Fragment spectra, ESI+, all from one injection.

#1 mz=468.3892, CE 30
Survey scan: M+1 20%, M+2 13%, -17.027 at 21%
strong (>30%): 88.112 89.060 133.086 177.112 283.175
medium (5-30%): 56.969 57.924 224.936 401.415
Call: Best ion formula, uncertain: C24H54NO7+. Class: Organooxygen compounds. RT = 1196 s

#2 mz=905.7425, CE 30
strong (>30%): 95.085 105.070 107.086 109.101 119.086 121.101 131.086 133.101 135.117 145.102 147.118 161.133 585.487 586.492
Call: Composition C58H98NO6+; not identified further. Class: Glycerolipids. The selected precursor is its M+1 isotope peak. The spectrum may be mixed. RT = 1197 s

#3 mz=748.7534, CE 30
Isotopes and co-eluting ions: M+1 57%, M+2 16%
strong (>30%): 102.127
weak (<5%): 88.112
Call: Best ion formula, uncertain: C49H98NO3+. A better scan would help confirm this. RT = 1197 s

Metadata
Species: Caenorhabditis elegans
Instrument: Thermo Orbitrap ID-X Tribrid
Material: whole worms (day 1 adults)
Genotype: wild type
Method: positive mode lipidomics, C18
Medium: NGM plates with OP50, 51 mM NaCl
Time: day 1 adult
This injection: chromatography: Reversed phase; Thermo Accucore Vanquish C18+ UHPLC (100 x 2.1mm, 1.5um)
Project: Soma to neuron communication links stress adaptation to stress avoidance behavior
